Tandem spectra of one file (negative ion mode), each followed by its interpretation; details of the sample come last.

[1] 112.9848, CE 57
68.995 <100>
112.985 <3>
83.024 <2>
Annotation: [M-H]- of C2HF3O2, probably Trifluoroacetic acid, O=C(O)C(F)(F)F. Class: Carboxylic acids and derivatives. This scan alone may not settle the call. Elutes at 1.9 min.
Possible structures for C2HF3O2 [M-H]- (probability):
Trifluoroacetic acid, O=C(O)C(F)(F)F: 77%
none of these: 23%

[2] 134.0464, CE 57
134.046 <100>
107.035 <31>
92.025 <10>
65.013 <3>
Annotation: [M-H]- of C5H5N5, probably Adenine, Nc1nc[nH]c2ncnc1-2. This scan alone may not settle the call. Elutes at 1.8 min.
Possible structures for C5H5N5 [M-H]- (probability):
Adenine, Nc1nc[nH]c2ncnc1-2: 88%
none of these: 12%

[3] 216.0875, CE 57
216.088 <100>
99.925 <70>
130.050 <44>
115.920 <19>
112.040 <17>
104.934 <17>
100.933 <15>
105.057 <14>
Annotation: Ion formula C9H14NO5-; adduct and structure open. This scan alone may not settle the call. Elutes at 1.6 min.

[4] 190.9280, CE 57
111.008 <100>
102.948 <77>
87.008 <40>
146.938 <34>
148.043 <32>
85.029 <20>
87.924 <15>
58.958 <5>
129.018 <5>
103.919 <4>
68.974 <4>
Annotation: Reads as inorganic or metal-containing ion. The spectrum may be mixed. Elutes at 1.8 min.

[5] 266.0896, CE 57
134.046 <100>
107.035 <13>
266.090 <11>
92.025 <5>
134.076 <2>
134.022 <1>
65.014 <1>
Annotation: [M-H]- of C10H13N5O4, probably Adenosine, Nc1ncnc2c1ncn2C1OC(CO)C(O)C1O. Elutes at 1.8 min.
Possible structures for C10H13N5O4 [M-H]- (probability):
Adenosine, Nc1ncnc2c1ncn2C1OC(CO)C(O)C1O: 78%
none of these: 22%

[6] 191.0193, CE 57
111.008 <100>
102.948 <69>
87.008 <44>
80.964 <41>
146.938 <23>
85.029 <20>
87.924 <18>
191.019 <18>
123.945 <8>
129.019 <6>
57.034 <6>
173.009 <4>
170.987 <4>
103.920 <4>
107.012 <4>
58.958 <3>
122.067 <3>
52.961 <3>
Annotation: [M-H]- of C6H8O7, probably Citric acid, O=C(O)CC(O)(CC(=O)O)C(=O)O. Class: Carboxylic acids and derivatives. Elutes at 1.6 min.
Possible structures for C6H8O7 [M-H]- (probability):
Citric acid, O=C(O)CC(O)(CC(=O)O)C(=O)O: 86%
none of these: 14%

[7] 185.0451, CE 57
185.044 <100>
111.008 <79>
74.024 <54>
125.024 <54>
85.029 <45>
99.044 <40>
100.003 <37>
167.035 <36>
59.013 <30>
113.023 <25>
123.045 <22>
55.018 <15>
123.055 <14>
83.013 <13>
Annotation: Precursor loses H2O to 167.035, C2H4O2 to 125.024, C3H2O3 to 99.044. Elutes at 2.0 min.

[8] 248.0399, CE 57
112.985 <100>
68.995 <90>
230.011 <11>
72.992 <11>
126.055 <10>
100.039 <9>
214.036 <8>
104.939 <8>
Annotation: Tentatively Adenine, Nc1nc[nH]c2ncnc1-2 (C5H5N5, [M+CF3COO]-). This ion alone may not settle the call. Elutes at 1.6 min.

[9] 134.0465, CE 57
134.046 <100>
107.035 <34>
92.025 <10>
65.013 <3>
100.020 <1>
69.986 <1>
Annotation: Tentatively Adenine, Nc1nc[nH]c2ncnc1-2 (C5H5N5, [M-H]-). This scan alone may not settle the call. Elutes at 1.7 min.
Possible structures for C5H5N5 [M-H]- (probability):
Adenine, Nc1nc[nH]c2ncnc1-2: 61%
none of these: 39%

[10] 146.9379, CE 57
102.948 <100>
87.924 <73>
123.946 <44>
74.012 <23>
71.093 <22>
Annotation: Reads as iron adduct ion (FeC2H3O4-). Elutes at 1.8 min.

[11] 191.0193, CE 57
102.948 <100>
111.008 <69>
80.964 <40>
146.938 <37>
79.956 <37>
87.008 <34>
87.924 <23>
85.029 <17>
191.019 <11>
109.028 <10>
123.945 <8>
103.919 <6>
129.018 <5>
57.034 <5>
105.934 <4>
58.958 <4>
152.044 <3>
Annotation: Ion formula C6H7O7-; adduct and structure open. Much of the strong signal is not assigned to this ion. The spectrum may be mixed. Elutes at 1.9 min.

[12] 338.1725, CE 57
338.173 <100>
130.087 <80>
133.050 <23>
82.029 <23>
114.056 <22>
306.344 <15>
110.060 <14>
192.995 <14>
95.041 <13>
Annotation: Likely formula C16H25N3O5 ([M-H]-, ion C16H24N3O5-). This scan alone may not settle the call. Elutes at 1.8 min.
Possible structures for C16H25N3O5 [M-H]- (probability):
CCC(C)C(NC(=O)C1CCCN1C(=O)C1CCC(=O)N1)C(=O)O (in silico): 6%
CC(C)CC(NC(=O)C1CCCN1C(=O)C1CCC(=O)N1)C(=O)O (in silico): 4%
none of these: 90%

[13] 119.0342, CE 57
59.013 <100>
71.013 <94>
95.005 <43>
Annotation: Assigned ions: 71.013 C3H3O2-, 59.013 C2H3O2-. Ion formula probably C4H7O4-. Elutes at 1.9 min.

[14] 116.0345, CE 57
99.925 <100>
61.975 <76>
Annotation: Ion formula C4H6NO3-; adduct and structure open. This scan alone may not settle the call. Elutes at 1.8 min.

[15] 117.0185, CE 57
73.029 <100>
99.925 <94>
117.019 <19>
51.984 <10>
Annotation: Likely formula C4H6O4 ([M-H]-, ion C4H5O4-). Elutes at 1.8 min.

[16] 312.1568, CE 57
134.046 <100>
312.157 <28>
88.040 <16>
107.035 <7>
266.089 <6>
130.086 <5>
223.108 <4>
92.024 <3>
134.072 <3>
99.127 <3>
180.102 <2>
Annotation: Likely formula C14H23N3O5 ([M-H]-, ion C14H22N3O5-). This scan alone may not settle the call. The spectrum may be mixed. Elutes at 1.9 min.
Possible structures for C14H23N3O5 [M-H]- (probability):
CCC(C)C(NC(=O)C1CCC(=O)N1)C(=O)NC(C)C(=O)O (in silico): 9%
CC(C)CC(NC(=O)C1CCC(=O)N1)C(=O)NC(C)C(=O)O (in silico): 4%
none of these: 87%

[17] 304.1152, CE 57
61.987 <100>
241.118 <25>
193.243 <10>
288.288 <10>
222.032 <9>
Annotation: Ion formula probably C11H18N3O7-. This scan alone may not settle the call. Elutes at 1.6 min.

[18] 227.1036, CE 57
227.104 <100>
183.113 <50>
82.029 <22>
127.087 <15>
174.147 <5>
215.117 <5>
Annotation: Fragments: 183.113 C9H15N2O2-, 127.087 C6H11N2O-, 82.029 C4H4NO-. Likely Pyroglutamylvaline, CC(C)C(NC(=O)C1CCC(=O)N1)C(=O)O or a close isomer (C10H16N2O4, [M-H]-). Class: Carboxylic acids and derivatives. Elutes at 1.8 min.
Possible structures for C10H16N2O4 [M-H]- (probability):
Pyroglutamylvaline, CC(C)C(NC(=O)C1CCC(=O)N1)C(=O)O: 84%
2-[(5-oxopyrrolidine-2-carbonyl)amino]pentanoic acid, CCCC(NC(=O)C1CCC(=O)N1)C(=O)O: 4%
none of these: 12%

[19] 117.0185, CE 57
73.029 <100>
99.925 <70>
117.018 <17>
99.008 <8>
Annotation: [M-H]- of C4H6O4, probably Succinic acid, O=C(O)CCC(=O)O. Elutes at 1.6 min.
Possible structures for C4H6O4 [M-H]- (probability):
Succinic acid, O=C(O)CCC(=O)O: 75%
none of these: 25%

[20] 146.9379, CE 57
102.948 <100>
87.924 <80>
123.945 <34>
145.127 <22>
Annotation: Reads as iron adduct ion (FeC2H3O4-). Elutes at 1.9 min.

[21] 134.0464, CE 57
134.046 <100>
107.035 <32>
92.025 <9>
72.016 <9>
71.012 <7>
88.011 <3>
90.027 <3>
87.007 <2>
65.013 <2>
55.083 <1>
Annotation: Ion formula C5H4N5-; adduct and structure open. This scan alone may not settle the call. The spectrum may be mixed. Elutes at 1.6 min.

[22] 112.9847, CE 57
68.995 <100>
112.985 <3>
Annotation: [M-H]- of C2HF3O2, probably Trifluoroacetic acid, O=C(O)C(F)(F)F. Class: Carboxylic acids and derivatives. This scan alone may not settle the call. Elutes at 1.9 min.
Possible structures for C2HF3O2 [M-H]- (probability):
Trifluoroacetic acid, O=C(O)C(F)(F)F: 77%
none of these: 23%

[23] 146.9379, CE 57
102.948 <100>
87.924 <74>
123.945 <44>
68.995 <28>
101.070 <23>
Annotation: Reads as iron adduct ion (FeC2H3O4-). Elutes at 2.0 min.

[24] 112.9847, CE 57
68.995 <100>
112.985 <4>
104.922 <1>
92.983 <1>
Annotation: Tentatively Trifluoroacetic acid, O=C(O)C(F)(F)F (C2HF3O2, [M-H]-). Elutes at 1.8 min.
Possible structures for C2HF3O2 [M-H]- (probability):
Trifluoroacetic acid, O=C(O)C(F)(F)F: 60%
none of these: 40%

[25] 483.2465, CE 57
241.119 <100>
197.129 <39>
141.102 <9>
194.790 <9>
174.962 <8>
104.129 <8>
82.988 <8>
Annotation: Ion formula probably C22H35N4O8-. Elutes at 1.6 min.

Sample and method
Instrument: Thermo Q Exactive HF hybrid Orbitrap
Material: bacterial growth medium
Run type: medium control
Medium: Brain Heart Infusion
Treatment: Atropine
Dose: 20 µM
Data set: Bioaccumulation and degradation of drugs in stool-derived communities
